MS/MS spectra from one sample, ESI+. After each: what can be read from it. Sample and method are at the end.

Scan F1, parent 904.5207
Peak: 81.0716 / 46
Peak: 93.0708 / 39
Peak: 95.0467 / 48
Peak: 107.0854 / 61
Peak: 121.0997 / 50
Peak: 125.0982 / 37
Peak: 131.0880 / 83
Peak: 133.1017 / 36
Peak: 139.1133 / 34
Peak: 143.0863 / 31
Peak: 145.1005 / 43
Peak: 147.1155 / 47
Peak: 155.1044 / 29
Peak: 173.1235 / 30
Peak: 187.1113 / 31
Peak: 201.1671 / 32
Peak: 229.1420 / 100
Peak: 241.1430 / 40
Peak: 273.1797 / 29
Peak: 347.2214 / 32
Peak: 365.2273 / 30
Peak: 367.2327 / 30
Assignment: Tentative composition C45H78NO17+. Elutes at 4.6 min.

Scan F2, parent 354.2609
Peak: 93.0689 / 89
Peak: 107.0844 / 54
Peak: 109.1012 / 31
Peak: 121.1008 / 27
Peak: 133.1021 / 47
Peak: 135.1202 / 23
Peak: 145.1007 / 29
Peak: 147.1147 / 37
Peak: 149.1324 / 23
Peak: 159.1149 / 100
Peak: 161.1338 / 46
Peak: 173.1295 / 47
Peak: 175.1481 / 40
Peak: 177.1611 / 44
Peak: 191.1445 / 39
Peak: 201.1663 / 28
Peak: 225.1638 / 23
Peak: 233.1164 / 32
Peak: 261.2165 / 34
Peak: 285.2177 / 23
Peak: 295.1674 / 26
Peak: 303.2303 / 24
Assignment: Tentative composition C20H36NO4+. Elutes at 4.6 min.

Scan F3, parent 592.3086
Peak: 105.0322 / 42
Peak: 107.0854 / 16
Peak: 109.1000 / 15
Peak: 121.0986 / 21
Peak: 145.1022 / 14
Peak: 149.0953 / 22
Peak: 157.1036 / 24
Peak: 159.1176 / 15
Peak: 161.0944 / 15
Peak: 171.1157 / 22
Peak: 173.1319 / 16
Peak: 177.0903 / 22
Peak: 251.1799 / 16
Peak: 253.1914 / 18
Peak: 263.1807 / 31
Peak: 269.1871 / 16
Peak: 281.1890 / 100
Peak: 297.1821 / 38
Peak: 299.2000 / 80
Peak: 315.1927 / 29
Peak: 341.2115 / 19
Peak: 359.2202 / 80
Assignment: Low-mass fragments fit 173.1319 C13H17+, 171.1157 C13H15+, 107.0854 C8H11+. Elutes at 4.6 min.

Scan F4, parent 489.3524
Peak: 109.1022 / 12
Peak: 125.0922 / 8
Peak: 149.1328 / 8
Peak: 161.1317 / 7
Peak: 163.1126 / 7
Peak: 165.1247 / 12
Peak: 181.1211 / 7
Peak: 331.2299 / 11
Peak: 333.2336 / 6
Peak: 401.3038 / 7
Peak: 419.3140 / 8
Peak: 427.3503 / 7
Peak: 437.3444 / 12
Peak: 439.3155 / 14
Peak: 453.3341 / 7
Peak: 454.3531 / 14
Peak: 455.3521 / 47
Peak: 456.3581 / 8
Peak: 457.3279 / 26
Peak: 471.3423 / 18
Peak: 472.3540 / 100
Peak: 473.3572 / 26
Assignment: Losses from the precursor: H2O to 471.3423, CH4O to 457.3279. Low-mass fragments fit 149.1328 C11H17+. Elutes at 4.7 min.

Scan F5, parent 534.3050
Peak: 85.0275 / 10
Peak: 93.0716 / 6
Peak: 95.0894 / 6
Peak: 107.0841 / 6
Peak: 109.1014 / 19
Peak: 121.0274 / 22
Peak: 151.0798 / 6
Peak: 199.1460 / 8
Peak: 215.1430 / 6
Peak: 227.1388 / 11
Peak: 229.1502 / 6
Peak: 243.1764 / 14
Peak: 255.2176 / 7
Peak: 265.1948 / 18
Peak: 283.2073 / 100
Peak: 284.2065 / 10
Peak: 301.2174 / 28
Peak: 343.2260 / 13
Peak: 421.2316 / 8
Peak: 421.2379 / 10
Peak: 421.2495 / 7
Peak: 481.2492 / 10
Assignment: Low-mass fragments fit 109.1014 C8H13+, 85.0275 C4H5O2+. Elutes at 4.8 min.

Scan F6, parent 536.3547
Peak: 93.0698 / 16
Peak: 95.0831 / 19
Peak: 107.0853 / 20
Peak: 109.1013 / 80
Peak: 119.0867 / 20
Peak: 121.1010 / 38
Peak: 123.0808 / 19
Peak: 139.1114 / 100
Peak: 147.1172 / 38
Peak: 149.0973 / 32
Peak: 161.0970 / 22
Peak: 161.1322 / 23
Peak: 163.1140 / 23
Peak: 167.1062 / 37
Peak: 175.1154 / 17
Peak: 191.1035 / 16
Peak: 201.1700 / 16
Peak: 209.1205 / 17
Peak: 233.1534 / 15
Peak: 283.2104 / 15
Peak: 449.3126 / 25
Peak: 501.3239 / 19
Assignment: Tentative composition C30H50NO7+. Confidence 0.56. Elutes at 4.8 min.
Annotated peaks: 449.3126 C26H43NO5+•; 233.1534 C15H21O2+; 209.1205 C15H15N+•; 167.1062 C10H15O2+; 139.1114 C9H15O+; 123.0808 C8H11O+; 109.1013 C8H13+; 107.0853 C8H11+; 93.0698 C7H9+

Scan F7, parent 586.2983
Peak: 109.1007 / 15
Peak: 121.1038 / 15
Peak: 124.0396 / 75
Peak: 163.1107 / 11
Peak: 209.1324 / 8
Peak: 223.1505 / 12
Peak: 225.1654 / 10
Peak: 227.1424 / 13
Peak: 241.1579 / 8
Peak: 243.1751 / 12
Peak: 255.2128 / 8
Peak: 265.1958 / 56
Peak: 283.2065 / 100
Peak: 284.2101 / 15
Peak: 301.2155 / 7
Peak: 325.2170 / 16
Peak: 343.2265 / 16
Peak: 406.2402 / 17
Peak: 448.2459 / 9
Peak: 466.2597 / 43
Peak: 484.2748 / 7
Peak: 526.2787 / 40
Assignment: Losses from the precursor: C2H4O2 to 526.2787, C6H12O6 to 406.2402. Low-mass fragments fit 124.0396 C6H6NO2+, 109.1007 C8H13+. Candidate ion formulas, none certain: C27H49NNaO9S+, score 0.12. Elutes at 4.9 min.

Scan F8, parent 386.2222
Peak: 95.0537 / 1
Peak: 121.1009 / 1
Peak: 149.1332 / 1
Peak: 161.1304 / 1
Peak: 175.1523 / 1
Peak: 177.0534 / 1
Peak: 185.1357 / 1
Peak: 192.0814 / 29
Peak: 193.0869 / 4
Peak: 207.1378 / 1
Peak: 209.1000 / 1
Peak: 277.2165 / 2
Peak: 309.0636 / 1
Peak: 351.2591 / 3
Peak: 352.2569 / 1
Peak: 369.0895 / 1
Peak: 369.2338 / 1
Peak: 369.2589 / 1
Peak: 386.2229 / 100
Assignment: Tentative composition C25H28N3O+. This scan alone may not settle the call. Confidence 0.64. Elutes at 4.9 min.
Structure candidates for C25H27N3O [M+H]+, most likely first: CCCCC1=NC2(CCCC2)C(=O)N1Cc1ccc(-c2ccccc2C#N)cc1 0.25; none of these 0.75
Annotated peaks: 386.2229 precursor; 192.0814 C14H10N+

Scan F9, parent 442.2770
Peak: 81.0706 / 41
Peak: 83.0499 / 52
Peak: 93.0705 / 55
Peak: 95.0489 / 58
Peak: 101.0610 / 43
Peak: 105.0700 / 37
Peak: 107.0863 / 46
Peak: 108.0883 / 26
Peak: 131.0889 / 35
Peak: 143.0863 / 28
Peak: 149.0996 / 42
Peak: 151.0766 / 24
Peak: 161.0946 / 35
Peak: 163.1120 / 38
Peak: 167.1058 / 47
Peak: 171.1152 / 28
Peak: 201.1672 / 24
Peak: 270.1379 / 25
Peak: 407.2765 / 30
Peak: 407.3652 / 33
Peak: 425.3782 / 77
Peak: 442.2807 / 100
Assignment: Ion formula C23H40NO7+; adduct and structure open. Elutes at 4.9 min.

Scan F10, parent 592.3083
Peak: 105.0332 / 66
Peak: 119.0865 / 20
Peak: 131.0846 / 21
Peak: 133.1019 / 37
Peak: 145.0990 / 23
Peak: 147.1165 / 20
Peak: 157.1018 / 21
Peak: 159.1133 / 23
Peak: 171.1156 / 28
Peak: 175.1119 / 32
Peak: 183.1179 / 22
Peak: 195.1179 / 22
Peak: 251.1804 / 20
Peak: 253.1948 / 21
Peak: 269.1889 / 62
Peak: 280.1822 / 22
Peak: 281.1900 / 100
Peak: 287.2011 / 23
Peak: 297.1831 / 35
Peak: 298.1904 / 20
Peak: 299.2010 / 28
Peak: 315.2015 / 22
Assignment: Low-mass fragments fit 171.1156 C13H15+, 131.0846 C10H11+. Elutes at 5.0 min.

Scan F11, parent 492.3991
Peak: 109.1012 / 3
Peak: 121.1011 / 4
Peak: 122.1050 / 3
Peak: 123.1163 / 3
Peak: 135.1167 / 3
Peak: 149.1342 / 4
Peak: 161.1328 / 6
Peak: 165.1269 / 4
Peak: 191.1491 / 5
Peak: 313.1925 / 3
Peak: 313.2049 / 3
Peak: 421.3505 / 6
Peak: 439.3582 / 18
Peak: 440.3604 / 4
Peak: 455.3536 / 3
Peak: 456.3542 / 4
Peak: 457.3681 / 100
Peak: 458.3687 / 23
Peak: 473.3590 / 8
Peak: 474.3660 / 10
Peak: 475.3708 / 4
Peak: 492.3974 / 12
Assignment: Candidate ion formulas, none certain: C30H54NO4+, score 0.22. Elutes at 5.0 min.

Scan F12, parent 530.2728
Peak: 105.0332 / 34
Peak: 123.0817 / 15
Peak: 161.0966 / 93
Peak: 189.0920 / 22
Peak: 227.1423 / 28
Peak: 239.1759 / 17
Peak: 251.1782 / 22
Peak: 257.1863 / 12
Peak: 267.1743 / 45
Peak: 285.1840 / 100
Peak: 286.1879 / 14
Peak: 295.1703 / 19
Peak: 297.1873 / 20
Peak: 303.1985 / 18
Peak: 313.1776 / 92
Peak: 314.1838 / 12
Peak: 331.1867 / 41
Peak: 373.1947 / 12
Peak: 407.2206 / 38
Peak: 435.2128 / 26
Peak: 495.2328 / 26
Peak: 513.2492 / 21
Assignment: Losses from the precursor: NH3 to 513.2492. Elutes at 5.0 min.

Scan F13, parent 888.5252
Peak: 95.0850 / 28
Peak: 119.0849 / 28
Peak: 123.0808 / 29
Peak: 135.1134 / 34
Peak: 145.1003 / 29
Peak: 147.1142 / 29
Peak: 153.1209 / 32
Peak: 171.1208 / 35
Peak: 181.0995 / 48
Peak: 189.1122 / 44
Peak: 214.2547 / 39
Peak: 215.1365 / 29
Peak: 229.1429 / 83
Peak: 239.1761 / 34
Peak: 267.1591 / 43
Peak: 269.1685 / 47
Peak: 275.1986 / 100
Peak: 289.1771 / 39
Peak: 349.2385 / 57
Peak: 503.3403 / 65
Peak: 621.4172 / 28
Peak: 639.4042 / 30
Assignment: Low-mass fragments fit 123.0808 C8H11O+, 119.0849 C9H11+, 95.0850 C7H11+. Elutes at 5.0 min.

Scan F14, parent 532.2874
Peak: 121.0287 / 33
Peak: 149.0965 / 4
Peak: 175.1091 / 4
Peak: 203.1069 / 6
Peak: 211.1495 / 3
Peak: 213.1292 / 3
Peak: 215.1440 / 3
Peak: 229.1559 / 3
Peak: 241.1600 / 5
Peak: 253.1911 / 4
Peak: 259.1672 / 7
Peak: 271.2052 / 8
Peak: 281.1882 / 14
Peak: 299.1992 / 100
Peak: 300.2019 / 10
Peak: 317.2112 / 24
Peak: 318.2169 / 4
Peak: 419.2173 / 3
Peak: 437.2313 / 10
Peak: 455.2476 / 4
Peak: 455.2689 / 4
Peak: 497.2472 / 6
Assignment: Ion C29H42NO8+, likely [M+NH4]+ of C29H38O8; structure open. Confidence 0.81. Elutes at 5.1 min.
Annotated peaks: 437.2313 C27H33O5+; 317.2112 C20H29O3+; 299.1992 C20H27O2+; 281.1882 C20H25O+; 271.2052 C19H27O+; 259.1672 C17H23O2+; 203.1069 C13H15O2+; 149.0965 C10H13O+; 121.0287 C7H5O2+

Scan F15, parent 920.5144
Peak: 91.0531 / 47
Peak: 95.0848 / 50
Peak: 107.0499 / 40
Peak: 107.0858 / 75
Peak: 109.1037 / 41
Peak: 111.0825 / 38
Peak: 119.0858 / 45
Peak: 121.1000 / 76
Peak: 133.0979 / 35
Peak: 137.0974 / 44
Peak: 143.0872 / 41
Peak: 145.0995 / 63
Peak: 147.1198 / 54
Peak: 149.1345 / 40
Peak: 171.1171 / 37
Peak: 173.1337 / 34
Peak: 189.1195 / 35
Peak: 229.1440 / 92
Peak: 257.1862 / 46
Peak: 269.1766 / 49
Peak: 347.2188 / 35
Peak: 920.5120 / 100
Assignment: Tentative composition C45H78NO18+. Elutes at 5.1 min.

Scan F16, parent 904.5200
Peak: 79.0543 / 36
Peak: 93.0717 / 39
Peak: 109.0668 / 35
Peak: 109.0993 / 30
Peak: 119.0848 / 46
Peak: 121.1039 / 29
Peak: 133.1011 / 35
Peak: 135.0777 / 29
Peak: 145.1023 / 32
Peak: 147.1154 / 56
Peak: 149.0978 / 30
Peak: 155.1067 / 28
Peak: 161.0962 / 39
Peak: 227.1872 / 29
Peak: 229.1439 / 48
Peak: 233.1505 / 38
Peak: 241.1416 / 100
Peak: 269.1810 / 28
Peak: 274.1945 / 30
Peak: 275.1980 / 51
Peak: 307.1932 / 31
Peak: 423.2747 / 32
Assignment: Tentative composition C45H78NO17+. Elutes at 5.1 min.

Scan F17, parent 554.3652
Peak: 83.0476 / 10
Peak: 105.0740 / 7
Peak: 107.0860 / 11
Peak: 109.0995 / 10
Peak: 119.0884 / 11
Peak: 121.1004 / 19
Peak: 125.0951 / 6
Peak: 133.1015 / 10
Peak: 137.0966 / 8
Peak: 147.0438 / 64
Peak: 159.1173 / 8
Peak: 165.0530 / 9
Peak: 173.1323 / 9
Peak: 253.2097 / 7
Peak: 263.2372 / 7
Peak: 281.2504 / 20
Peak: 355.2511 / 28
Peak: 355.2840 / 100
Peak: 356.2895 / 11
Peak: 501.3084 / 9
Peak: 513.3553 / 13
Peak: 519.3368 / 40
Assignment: Tentative composition C30H52NO8+. Confidence 0.66. Elutes at 5.1 min.
Annotated peaks: 355.2840 C21H39O4+; 263.2372 C18H31O+; 173.1323 C13H17+; 147.0438 C9H7O2+; 137.0966 C9H13O+; 125.0951 C8H13O+; 107.0860 C8H11+

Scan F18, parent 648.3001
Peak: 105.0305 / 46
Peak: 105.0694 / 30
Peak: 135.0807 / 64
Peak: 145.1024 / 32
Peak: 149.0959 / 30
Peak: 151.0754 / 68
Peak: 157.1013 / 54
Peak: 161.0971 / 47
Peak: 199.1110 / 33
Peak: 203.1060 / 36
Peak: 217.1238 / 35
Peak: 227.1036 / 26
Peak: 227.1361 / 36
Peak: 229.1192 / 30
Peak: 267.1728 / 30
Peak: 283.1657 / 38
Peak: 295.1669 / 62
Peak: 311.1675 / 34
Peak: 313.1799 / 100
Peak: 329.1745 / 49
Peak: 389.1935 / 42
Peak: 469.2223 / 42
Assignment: Low-mass fragments fit 157.1013 C12H13+, 149.0959 C10H13O+, 135.0807 C9H11O+, 105.0694 C8H9+. Elutes at 5.2 min.

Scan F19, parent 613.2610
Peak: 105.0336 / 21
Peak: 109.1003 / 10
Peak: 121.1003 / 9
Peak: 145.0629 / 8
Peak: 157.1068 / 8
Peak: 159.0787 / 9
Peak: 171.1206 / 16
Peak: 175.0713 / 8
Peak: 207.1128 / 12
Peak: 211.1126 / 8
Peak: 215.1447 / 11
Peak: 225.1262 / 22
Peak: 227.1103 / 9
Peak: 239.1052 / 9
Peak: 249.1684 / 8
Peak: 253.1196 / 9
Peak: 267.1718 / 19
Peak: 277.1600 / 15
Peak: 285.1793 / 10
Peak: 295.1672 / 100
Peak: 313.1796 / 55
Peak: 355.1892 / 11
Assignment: Tentative composition C33H41O11+. This scan alone may not settle the call. Confidence 0.80. Elutes at 5.4 min.
Annotated peaks: 355.1892 C22H27O4+; 313.1796 C20H25O3+; 295.1672 C20H23O2+; 249.1684 C12H25O5+; 239.1052 C16H15O2+; 225.1262 C16H17O+; 109.1003 C8H13+; 105.0336 C7H5O+

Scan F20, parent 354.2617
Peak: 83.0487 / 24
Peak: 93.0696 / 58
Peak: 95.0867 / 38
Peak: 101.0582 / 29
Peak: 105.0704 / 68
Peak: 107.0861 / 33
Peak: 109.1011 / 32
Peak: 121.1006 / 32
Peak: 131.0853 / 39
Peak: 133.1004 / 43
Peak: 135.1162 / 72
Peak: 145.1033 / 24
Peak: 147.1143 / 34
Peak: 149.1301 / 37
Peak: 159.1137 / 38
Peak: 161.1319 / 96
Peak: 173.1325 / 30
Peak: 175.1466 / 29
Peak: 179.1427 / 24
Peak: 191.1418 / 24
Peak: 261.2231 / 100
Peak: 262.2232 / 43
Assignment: Ion formula C20H36NO4+; adduct and structure open. Confidence 1.00. Elutes at 5.5 min.
Annotated peaks: 191.1418 C13H19O+; 179.1427 C12H19O+; 175.1466 C13H19+; 173.1325 C13H17+; 131.0853 C10H11+; 109.1011 C8H13+; 107.0861 C8H11+; 105.0704 C8H9+; 93.0696 C7H9+; 83.0487 C5H7O+

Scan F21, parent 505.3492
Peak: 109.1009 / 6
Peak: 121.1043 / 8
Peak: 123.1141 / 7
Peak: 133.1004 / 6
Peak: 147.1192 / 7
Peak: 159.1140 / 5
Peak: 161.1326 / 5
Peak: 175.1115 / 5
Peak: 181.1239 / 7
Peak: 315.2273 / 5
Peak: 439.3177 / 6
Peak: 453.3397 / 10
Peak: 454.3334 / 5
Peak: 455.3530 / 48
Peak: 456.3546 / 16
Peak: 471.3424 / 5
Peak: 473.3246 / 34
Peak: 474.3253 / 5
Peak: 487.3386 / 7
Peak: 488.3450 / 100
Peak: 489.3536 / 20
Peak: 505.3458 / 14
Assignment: Ion formula C30H49O6+; adduct and structure open. This scan alone may not settle the call. Elutes at 5.5 min.

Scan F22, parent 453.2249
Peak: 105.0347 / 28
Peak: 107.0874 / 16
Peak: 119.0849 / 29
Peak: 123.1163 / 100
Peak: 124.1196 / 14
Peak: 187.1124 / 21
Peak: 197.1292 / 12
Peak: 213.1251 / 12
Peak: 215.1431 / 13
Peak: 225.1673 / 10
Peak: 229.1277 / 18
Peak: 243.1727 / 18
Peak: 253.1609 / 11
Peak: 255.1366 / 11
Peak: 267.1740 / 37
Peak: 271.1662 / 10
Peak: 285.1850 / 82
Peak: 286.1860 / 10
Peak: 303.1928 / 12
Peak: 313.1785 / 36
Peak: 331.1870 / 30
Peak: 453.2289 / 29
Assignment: Ion C27H33O6+, likely [M+H]+ of C27H32O6; structure open. Confidence 0.81. Elutes at 5.5 min.
Annotated peaks: 453.2289 precursor; 313.1785 C20H25O3+; 303.1928 C19H27O3+; 285.1850 C19H25O2+; 267.1740 C19H23O+; 255.1366 C17H19O2+; 243.1727 C17H23O+; 215.1431 C15H19O+; 187.1124 C13H15O+; 123.1163 C9H15+; 119.0849 C9H11+

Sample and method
Source given for the study: eudicotyledons
Instrument: Maxis II q-TOF
Preparation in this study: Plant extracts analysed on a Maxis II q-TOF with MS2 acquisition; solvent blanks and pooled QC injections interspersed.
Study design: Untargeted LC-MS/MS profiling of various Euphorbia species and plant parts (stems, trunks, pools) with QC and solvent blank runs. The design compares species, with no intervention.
Dataset: Various plant parts
Keywords: Euphorbia, LC-MS
Accession: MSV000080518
